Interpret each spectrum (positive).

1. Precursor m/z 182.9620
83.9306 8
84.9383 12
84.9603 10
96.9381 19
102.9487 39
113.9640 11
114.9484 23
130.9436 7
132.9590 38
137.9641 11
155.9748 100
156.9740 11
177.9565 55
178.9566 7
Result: Likely inorganic or metal-containing ion. Elutes at 874 s.

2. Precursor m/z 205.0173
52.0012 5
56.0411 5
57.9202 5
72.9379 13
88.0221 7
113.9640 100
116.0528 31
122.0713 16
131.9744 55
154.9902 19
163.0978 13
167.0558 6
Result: Likely inorganic or metal-containing ion. Elutes at 841 s.

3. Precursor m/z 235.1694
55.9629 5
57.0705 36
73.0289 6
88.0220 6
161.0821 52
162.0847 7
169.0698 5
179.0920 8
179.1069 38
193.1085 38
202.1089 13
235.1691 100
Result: Ion formula probably C15H23O2+. Elutes at 843 s.

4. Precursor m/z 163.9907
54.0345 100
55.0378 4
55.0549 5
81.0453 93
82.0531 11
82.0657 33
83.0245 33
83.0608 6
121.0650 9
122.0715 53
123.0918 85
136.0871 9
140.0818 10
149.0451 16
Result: Likely inorganic or metal-containing ion. A better scan would help confirm this. Elutes at 878 s.

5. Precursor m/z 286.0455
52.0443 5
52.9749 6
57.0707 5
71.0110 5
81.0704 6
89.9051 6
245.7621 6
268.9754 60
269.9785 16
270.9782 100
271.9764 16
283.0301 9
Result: Likely inorganic or metal-containing ion. Elutes at 858 s.

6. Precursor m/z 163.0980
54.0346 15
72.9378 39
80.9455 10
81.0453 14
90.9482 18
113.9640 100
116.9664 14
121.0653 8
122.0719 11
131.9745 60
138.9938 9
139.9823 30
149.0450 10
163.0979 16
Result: The ion is C8H11N4+. A better scan would help confirm this. Some main peaks are unassigned, so the spectrum may be mixed. Elutes at 878 s.

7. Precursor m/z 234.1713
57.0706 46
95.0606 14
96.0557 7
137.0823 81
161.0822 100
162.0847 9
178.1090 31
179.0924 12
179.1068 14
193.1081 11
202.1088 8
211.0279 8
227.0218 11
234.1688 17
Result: Ion C12H20N5+, likely [M+H]+ of C12H19N5; structure open. Elutes at 880 s.
Fragment ions: 178.1090 C8H12N5+ (C4H8 lost) | 161.0822 C8H9N4+ (C4H11N lost) | 137.0823 C6H9N4+ (C6H11N lost) | 96.0557 C4H6N3+ | 95.0606 C5H7N2+ | 57.0706 C4H9+

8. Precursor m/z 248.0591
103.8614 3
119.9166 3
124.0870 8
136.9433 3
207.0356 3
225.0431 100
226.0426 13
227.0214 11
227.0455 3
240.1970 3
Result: Likely siloxane background ion. Elutes at 871 s.

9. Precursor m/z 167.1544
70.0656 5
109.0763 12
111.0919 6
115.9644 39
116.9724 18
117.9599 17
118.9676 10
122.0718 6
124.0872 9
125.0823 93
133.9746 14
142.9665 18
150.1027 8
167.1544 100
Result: Ion formula probably C10H19N2+. This spectrum alone may not be enough to confirm it. Some main peaks are unassigned, so the spectrum may be mixed. Elutes at 865 s.

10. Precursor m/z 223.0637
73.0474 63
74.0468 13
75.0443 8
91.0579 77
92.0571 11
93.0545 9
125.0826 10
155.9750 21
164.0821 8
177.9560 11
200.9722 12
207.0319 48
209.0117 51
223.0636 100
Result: Likely inorganic or metal-containing ion. A better scan would help confirm this. Elutes at 862 s.

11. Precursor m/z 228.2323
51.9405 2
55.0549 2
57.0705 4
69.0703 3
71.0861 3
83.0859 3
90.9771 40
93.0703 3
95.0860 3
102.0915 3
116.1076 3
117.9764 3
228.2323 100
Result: The ion is C14H30NO+. Elutes at 865 s.

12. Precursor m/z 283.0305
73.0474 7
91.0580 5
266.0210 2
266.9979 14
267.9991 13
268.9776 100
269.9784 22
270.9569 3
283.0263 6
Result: Likely inorganic or metal-containing ion. Elutes at 856 s.

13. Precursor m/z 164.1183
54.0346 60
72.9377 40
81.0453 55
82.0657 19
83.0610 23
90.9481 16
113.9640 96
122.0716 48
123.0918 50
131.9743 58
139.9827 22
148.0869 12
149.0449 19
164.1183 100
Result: The ion is C9H14N3+. A better scan would help confirm this. Elutes at 875 s.
Fragment ions: 164.1183 C9H14N3+ precursor | 148.0869 C8H10N3+ (CH4 lost) | 123.0918 C7H11N2+ (C2H3N lost) | 122.0716 C6H8N3+ (C3H6 lost) | 83.0610 C4H7N2+ (C5H7N lost) | 82.0657 C5H8N+ (C4H6N2 lost) | 81.0453 C4H5N2+ (C5H9N lost) | 54.0346 C3H4N+

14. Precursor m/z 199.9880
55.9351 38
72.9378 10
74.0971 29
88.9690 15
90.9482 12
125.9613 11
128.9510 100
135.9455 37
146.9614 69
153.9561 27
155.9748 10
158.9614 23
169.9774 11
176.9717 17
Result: Likely inorganic or metal-containing ion. Elutes at 840 s.

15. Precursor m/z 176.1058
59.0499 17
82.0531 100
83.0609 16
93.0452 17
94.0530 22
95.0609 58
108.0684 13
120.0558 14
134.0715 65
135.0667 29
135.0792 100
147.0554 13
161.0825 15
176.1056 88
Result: Low-mass fragments fit 161.0825 C8H9N4+, 135.0667 C6H7N4+, 134.0715 C7H8N3+, 120.0558 C6H6N3+. Elutes at 842 s.

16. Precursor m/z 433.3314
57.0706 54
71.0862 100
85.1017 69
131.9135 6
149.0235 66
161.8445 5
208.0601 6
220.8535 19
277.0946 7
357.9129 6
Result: Ion C27H45O4+, likely [M+H]+ of C27H44O4; structure open. Likely class: Benzene and substituted derivatives. Elutes at 854 s.
Fragment ions: 149.0235 C8H5O3+ | 85.1017 C6H13+ | 71.0862 C5H11+ | 57.0706 C4H9+
Ranked candidates for C27H44O4 [M+H]+: CC(C)CCCCCCCOC(=O)c1ccccc1C(=O)OCCCCCCC(C)C, p=14% | 2-O-decyl 1-O-nonyl benzene-1,2-dicarboxylate, CCCCCCCCCCOC(=O)c1ccccc1C(=O)OCCCCCCCCC, p=9% | other, p=77%

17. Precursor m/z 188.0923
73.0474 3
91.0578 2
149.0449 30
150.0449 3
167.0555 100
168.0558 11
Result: Likely siloxane background ion. Elutes at 875 s.

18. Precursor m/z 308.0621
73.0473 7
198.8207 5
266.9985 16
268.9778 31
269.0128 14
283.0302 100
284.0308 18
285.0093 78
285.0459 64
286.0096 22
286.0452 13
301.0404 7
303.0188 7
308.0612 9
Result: Likely metal adduct ion. Elutes at 853 s.

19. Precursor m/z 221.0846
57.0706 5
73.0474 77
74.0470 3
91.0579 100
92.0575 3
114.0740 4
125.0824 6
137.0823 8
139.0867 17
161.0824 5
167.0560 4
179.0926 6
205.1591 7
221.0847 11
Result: Likely metal adduct ion. Elutes at 852 s.

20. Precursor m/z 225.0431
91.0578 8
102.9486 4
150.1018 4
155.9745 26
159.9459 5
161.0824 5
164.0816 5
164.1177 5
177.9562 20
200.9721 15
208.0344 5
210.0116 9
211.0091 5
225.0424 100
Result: Likely inorganic or metal-containing ion. A better scan would help confirm this. Elutes at 866 s.

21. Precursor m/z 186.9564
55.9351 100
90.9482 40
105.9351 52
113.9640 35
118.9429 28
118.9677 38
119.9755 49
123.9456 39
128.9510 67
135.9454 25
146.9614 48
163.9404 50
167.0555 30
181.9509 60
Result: Likely inorganic or metal-containing ion. Elutes at 840 s.

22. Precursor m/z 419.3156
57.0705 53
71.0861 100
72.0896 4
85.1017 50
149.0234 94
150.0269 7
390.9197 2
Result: Ion C26H43O4+, likely [M+H]+ of C26H42O4; structure open. Elutes at 863 s.
Fragment ions: 149.0234 C8H5O3+ | 85.1017 C6H13+ | 71.0861 C5H11+ | 57.0705 C4H9+
Ranked candidates for C26H42O4 [M+H]+: Diisononyl phthalate, CC(C)CCCCCCOC(=O)c1ccccc1C(=O)OCCCCCCC(C)C, p=30% | Bis(3,5,5-trimethylhexyl) phthalate, CC(CCOC(=O)c1ccccc1C(=O)OCCC(C)CC(C)(C)C)CC(C)(C)C, p=5% | bis(2,4-dimethylheptyl) benzene-1,2-dicarboxylate, CCCC(C)CC(C)COC(=O)c1ccccc1C(=O)OCC(C)CC(C)CCC, p=3% | other, p=62%

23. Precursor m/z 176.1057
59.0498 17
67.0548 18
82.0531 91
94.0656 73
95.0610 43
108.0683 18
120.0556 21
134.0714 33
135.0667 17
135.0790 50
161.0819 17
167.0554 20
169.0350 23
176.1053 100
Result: Low-mass fragments fit 135.0667 C6H7N4+, 134.0714 C7H8N3+, 120.0556 C6H6N3+, 94.0656 C6H8N+, 67.0548 C5H7+. Elutes at 883 s.

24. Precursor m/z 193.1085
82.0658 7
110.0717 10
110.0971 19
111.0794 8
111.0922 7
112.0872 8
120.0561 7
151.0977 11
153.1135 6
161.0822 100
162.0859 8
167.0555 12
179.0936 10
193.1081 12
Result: Ion C9H13N4O+, likely [M+H]+ of C9H12N4O; structure open. Elutes at 860 s.
Fragment ions: 193.1081 C9H13N4O+ precursor | 179.0936 C8H11N4O+ (CH2 lost) | 161.0822 C8H9N4+ (CH4O lost) | 151.0977 C7H11N4+ (C2H2O lost) | 120.0561 C6H6N3+ (C3H7NO lost) | 112.0872 C5H10N3+ (C4H3NO lost) | 111.0922 C6H11N2+ (C3H2N2O lost) | 110.0971 C7H12N+ (C2HN3O lost) | 110.0717 C5H8N3+ (C4H5NO lost) | 82.0658 C5H8N+

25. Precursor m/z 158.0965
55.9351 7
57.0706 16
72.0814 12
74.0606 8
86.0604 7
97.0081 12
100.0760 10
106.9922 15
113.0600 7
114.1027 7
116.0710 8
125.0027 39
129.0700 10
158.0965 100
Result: Ion formula probably C11H12N+. A better scan would help confirm this. Elutes at 859 s.

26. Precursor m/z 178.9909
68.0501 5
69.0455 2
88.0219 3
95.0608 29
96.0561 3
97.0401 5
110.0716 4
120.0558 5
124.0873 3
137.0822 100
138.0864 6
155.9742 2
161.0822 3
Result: Likely inorganic or metal-containing ion. A better scan would help confirm this. Elutes at 841 s.

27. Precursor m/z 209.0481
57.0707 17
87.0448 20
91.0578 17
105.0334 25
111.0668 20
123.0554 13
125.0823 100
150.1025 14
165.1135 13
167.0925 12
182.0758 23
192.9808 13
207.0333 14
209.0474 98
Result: Likely metal adduct ion. A better scan would help confirm this. Elutes at 858 s.

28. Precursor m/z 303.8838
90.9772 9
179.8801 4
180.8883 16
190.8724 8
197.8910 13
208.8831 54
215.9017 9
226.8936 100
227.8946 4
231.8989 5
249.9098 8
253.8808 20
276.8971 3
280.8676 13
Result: Likely inorganic or metal-containing ion. Elutes at 840 s.

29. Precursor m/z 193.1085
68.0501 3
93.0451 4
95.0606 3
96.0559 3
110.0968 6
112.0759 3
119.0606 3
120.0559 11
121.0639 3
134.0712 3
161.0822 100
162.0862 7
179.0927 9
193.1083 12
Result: Ion C9H13N4O+, likely [M+H]+ of C9H12N4O; structure open. Elutes at 885 s.
Fragment ions: 193.1083 C9H13N4O+ precursor | 179.0927 C8H11N4O+ (CH2 lost) | 161.0822 C8H9N4+ (CH4O lost) | 120.0559 C6H6N3+ (C3H7NO lost) | 110.0968 C7H12N+ (C2HN3O lost) | 93.0451 C5H5N2+

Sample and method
Acquired on: Q Exactive HF
Preparation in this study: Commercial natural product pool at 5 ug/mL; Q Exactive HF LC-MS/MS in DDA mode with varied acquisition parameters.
Run details: method: DDA, isolation window setting 3; material: commercial natural products pool; dose: 5 ug/mL
Data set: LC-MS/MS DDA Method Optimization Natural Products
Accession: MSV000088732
